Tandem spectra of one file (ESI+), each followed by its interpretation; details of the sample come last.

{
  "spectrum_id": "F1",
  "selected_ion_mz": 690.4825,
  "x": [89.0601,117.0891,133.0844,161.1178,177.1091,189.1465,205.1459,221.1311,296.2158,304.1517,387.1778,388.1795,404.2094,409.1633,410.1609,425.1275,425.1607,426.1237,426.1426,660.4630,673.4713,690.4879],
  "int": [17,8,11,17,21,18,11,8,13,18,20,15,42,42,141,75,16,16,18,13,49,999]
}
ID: Low-mass fragments fit 161.1178 C8H17O3+, 89.0601 C4H9O2+. tR 30 s.

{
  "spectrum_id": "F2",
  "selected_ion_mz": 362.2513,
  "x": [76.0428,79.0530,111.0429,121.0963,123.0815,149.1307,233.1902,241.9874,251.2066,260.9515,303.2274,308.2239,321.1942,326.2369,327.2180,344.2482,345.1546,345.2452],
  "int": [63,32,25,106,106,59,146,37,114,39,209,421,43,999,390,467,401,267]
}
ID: Low-mass fragments fit 123.0815 C8H11O+, 121.0963 C4H13N2O2+. tR 122 s.

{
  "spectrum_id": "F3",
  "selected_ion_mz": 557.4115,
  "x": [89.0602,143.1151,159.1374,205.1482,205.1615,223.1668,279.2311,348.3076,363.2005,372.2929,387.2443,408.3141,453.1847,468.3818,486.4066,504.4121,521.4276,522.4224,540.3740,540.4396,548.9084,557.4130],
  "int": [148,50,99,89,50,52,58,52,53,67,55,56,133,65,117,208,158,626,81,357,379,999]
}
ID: Low-mass fragments fit 89.0602 C4H9O2+. tR 78 s.

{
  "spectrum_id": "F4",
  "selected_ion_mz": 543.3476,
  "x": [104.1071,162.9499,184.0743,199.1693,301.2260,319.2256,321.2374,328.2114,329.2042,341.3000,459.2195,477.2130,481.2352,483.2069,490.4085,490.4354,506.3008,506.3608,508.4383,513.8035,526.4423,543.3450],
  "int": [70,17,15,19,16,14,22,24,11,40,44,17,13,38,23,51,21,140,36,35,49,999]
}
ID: Low-mass fragments fit 104.1071 C5H14NO+. tR 154 s.

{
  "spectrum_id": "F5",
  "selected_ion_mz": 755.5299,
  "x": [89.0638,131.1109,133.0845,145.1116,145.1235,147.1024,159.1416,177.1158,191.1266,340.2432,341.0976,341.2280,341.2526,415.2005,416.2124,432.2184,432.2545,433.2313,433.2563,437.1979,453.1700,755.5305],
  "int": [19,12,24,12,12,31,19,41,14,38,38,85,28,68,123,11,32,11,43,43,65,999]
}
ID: Low-mass fragments fit 147.1024 C7H15O3+, 145.1235 C8H17O2+. tR 40 s.

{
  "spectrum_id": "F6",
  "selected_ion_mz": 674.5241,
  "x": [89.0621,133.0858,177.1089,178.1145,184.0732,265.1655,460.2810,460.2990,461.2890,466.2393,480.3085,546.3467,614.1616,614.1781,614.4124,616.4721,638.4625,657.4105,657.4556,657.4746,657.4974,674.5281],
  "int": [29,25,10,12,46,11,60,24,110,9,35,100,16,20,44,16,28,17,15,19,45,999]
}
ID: Losses from the precursor: NH3 to 657.4974. tR 145 s.

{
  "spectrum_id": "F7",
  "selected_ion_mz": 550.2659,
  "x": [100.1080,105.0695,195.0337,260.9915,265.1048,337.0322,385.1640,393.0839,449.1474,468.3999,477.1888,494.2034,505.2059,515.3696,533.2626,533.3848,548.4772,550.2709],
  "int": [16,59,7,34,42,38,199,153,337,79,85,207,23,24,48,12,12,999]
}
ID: Losses from the precursor: C4H8 to 494.2034. Low-mass fragments fit 105.0695 C8H9+. tR 59 s.

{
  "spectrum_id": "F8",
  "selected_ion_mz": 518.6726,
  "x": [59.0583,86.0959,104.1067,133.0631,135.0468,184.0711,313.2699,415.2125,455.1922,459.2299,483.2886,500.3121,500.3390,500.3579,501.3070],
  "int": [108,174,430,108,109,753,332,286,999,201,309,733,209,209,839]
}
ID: Low-mass fragments fit 104.1067 C5H14NO+, 86.0959 C5H12N+. tR 82 s.

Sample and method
Organism or sample type: Homo sapiens
Study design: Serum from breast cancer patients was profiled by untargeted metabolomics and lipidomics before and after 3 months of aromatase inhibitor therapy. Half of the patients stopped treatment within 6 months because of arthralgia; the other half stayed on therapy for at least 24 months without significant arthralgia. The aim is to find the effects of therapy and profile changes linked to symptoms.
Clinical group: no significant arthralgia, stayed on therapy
Time: baseline
Method: positive mode
Treatment: before aromatase inhibitor therapy
Material: serum
Title: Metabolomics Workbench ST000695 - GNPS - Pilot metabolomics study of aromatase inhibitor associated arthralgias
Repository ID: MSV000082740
